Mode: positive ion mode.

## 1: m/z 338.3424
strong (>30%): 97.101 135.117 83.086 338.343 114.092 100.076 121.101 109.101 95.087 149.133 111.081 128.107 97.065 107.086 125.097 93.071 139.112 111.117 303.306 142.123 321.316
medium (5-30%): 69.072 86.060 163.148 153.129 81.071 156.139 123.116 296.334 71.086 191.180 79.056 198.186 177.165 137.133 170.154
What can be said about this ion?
Likely formula C22H43NO ([M+H]+, ion C22H44NO+). Confidence 0.96. Eluted at 554 s.
Assigned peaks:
- m/z 69.072 C5H9+
- m/z 71.086 C5H11+
- m/z 79.056 C6H7+
- m/z 81.071 C6H9+
- m/z 83.086 C6H11+
- m/z 86.060 C4H8NO+
- m/z 93.071 C7H9+
- m/z 95.087 C7H11+
- m/z 97.065 C6H9O+
- m/z 97.101 C7H13+
- m/z 100.076 C5H10NO+
- m/z 107.086 C8H11+
- m/z 109.101 C8H13+
- m/z 111.081 C7H11O+
- m/z 111.117 C8H15+
- m/z 114.092 C6H12NO+
- m/z 121.101 C9H13+
- m/z 123.116 C9H15+
- m/z 125.097 C8H13O+
- m/z 128.107 C7H14NO+
- m/z 135.117 C10H15+
- m/z 137.133 C10H17+
- m/z 139.112 C9H15O+
- m/z 142.123 C8H16NO+
- m/z 149.133 C11H17+
- m/z 153.129 C10H17O+
- m/z 156.139 C9H18NO+
- m/z 163.148 C12H19+
- m/z 170.154 C10H20NO+
- m/z 177.165 C13H21+
- m/z 198.186 C12H24NO+
- m/z 296.334 C20H42N+ (loss of C2H2O)
- m/z 303.306 C22H39+ (loss of H2O + NH3)
- m/z 321.316 C22H41O+ (loss of NH3)
- m/z 338.343 C22H44NO+ precursor

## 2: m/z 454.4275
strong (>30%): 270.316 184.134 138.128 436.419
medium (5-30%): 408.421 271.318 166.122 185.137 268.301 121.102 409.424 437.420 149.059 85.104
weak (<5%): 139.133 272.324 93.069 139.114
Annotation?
[M+H]+ of C28H55NO3; a weak lead is 10-(octadecylamino)-10-oxodecanoic acid, CCCCCCCCCCCCCCCCCCNC(=O)CCCCCCCCC(=O)O or something close to it. This scan alone may not settle the call. Confidence 0.62. Eluted at 554 s.
Ranked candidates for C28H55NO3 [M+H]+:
- 10-(octadecylamino)-10-oxodecanoic acid, CCCCCCCCCCCCCCCCCCNC(=O)CCCCCCCCC(=O)O, p=62%
- other, p=38%
Assigned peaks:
- m/z 121.102 C9H13+
- m/z 138.128 C9H16N+
- m/z 166.122 C10H16NO+
- m/z 184.134 C10H18NO2+
- m/z 268.301 C18H38N+
- m/z 270.316 C18H40N+
- m/z 408.421 C27H54NO+ (loss of CH2O2)
- m/z 436.419 C28H54NO2+ (loss of H2O)

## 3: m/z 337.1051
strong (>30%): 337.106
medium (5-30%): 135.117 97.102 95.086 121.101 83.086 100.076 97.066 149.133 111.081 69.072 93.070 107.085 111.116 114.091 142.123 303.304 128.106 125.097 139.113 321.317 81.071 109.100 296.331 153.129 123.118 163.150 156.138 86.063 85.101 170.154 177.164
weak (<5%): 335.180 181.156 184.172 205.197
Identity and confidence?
By mass alone: 123.118 C9H15+, 111.116 C8H15+, 97.102 C7H13+, 85.101 C6H13+, 83.086 C6H11+, 81.071 C6H9+. No formula scored well. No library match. Eluted at 555 s.

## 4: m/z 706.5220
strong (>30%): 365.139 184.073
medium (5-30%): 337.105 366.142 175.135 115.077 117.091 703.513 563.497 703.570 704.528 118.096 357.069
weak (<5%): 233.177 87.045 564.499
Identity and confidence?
By mass alone: 118.096 C4H12N3O+, 115.077 C6H11O2+. No formula scored well. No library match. Eluted at 556 s.

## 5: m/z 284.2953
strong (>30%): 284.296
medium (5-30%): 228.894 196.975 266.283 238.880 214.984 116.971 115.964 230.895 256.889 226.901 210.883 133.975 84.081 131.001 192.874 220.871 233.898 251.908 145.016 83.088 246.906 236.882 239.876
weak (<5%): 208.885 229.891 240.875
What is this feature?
Best ion formula, uncertain: C18H38NO+. This scan alone may not settle the call. Eluted at 557 s.

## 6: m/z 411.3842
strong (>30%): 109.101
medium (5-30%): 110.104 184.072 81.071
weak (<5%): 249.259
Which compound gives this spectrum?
Likely formula C26H50O3 ([M+H]+, ion C26H51O3+). This scan alone may not settle the call. Confidence 0.86. Eluted at 557 s.
Assigned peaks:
- m/z 81.071 C6H9+
- m/z 109.101 C8H13+
- m/z 249.259 C18H33+

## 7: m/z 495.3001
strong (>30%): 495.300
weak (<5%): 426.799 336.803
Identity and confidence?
Composition C29H45NaO3P+; not identified further. Another ion of the same compound would help confirm this. Eluted at 559 s.

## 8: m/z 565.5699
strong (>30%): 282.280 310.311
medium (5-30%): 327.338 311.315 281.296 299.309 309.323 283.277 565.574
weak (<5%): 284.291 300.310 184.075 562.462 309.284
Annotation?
Likely N-[2-(hexadecanoylamino)ethyl]octadecanamide, CCCCCCCCCCCCCCCCCC(=O)NCCNC(=O)CCCCCCCCCCCCCCC or a close isomer (C36H72N2O2, [M+H]+). Likely class: Fatty Acyls. Confidence 0.73. Eluted at 561 s.
Ranked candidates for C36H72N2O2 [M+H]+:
- N-[2-(hexadecanoylamino)ethyl]octadecanamide, CCCCCCCCCCCCCCCCCC(=O)NCCNC(=O)CCCCCCCCCCCCCCC, p=73%
- other, p=27%
Assigned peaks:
- m/z 281.296 C18H37N2+
- m/z 282.280 C18H36NO+
- m/z 283.277 C17H35N2O+
- m/z 299.309 C18H39N2O+
- m/z 310.311 C20H40NO+
- m/z 327.338 C20H43N2O+
- m/z 565.574 C36H73N2O2+ precursor

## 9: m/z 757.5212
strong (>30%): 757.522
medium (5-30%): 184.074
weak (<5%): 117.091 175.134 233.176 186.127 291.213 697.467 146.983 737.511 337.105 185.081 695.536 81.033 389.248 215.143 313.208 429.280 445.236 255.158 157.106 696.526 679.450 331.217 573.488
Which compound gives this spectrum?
Best ion formula, uncertain: C42H75N2NaO6P+. Another ion of the same compound would help confirm this. Confidence 0.76. Eluted at 564 s.
Assigned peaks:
- m/z 117.091 C6H13O2+
- m/z 175.134 C9H19O3+
- m/z 291.213 C22H27+
- m/z 697.467 C39H67N2NaO5P+ (loss of C3H8O)
- m/z 757.522 C42H75N2NaO6P+ precursor

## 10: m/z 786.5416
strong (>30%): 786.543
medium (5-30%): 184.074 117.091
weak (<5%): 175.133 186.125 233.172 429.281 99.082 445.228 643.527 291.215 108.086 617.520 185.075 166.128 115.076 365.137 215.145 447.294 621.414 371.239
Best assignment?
Best ion formula, uncertain: C44H78NNaO7P+. Another ion of the same compound would help confirm this. Confidence 0.79. Eluted at 575 s.
Assigned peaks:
- m/z 99.082 C6H11O+
- m/z 115.076 C6H11O2+
- m/z 117.091 C6H13O2+
- m/z 175.133 C9H19O3+
- m/z 186.125 C11H17NNa+
- m/z 215.145 C15H19O+
- m/z 786.543 C44H78NNaO7P+ precursor

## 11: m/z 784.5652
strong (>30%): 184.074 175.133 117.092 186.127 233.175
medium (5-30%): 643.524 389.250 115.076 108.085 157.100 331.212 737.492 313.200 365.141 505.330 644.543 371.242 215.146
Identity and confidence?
[M]+ of C44H83NO6PS; a weak lead is arachidonoyl monothiophosphatidylcholine, CCCCCC=CCC=CCC=CCC=CCCCC(=O)SC(COCCCCCCCCCCCCCCCC)COP(=O)(O)OCC[N+](C)(C)C or something close to it. This scan alone may not settle the call. Confidence 0.63. Eluted at 577 s.
Ranked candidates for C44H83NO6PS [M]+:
- arachidonoyl monothiophosphatidylcholine, CCCCCC=CCC=CCC=CCC=CCCCC(=O)SC(COCCCCCCCCCCCCCCCC)COP(=O)(O)OCC[N+](C)(C)C, p=31%
- other, p=69%
Assigned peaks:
- m/z 115.076 C6H11O2+
- m/z 117.092 C6H13O2+
- m/z 157.100 C12H13+
- m/z 175.133 C9H19O3+
- m/z 186.127 C13H16N+
- m/z 215.146 C12H23OS+

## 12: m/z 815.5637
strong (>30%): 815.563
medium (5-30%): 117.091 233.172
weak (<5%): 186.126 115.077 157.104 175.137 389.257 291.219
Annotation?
Best ion formula, uncertain: C46H81NaO8P+. Another ion of the same compound would help confirm this. Confidence 0.64. Eluted at 586 s.
Assigned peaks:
- m/z 115.077 C6H11O2+
- m/z 117.091 C6H13O2+
- m/z 815.563 C46H81NaO8P+ precursor

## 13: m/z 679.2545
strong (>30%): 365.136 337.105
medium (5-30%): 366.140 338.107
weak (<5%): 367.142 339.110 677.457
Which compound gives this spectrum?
Tentative formulas, best first: C40H39O10+, score 0.13. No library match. Eluted at 595 s.

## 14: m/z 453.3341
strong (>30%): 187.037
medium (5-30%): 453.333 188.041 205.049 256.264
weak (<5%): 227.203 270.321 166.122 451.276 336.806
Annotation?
Best ion formula, uncertain: C28H46NaO3+. Confidence 0.58. Eluted at 606 s.
Ranked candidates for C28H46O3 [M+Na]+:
- Cc1c(O)cc2c(c1C=O)OC(C)(CCCC(C)CCCC(C)CCCC(C)C)CC2, p=11%
- Cc1cc(O)c(C=O)c2c1OC(C)(CCCC(C)CCCC(C)CCCC(C)C)CC2, p=10%
- CC(=O)c1c(O)ccc2c1OC(C)(CCCC(C)CCCC(C)CCCC(C)C)CC2, p=6%
- CC(=O)c1cc2c(cc1O)OC(C)(CCCC(C)CCCC(C)CCCC(C)C)CC2, p=4%
- other, p=69%

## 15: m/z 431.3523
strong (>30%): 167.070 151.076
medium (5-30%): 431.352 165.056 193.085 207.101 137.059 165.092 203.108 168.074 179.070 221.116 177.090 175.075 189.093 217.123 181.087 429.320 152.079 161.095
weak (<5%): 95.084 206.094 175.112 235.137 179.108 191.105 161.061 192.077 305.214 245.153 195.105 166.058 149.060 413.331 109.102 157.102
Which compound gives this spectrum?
Likely formula C28H46O3 ([M+H]+, ion C28H47O3+). Confidence 0.71. Eluted at 607 s.
Ranked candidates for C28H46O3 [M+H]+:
- CC1=C(C)C2=C(CCC(C)(CCCC(C)CCCC(C)CCCC(C)C)O2)C(=O)C1=O, p=11%
- CC(=CCC1=C(O)C(C)=C(C)C(=O)C1=O)CCCC(C)CCCC(C)CCCC(C)C, p=6%
- Cc1c(O)cc2c(c1C)OC(C)(CCCC(C)CCCC(C)CCCC(C)C)CC2=O, p=5%
- Cc1c(O)cc2c(c1C=O)OC(C)(CCCC(C)CCCC(C)CCCC(C)C)CC2, p=3%
- other, p=75%
Assigned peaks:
- m/z 95.084 C7H11+
- m/z 137.059 C8H9O2+
- m/z 151.076 C9H11O2+
- m/z 161.095 C11H13O+
- m/z 165.056 C9H9O3+
- m/z 165.092 C10H13O2+
- m/z 167.070 C9H11O3+
- m/z 175.075 C11H11O2+
- m/z 175.112 C12H15O+
- m/z 177.090 C11H13O2+
- m/z 179.070 C10H11O3+
- m/z 181.087 C10H13O3+
- m/z 189.093 C12H13O2+
- m/z 193.085 C11H13O3+
- m/z 203.108 C13H15O2+
- m/z 207.101 C12H15O3+
- m/z 217.123 C14H17O2+
- m/z 221.116 C13H17O3+
- m/z 431.352 C28H47O3+ precursor

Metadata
Mass spectrometer: maXis
Run type: blank
Method: C18 RP-UPLC maXis Impact positive mode
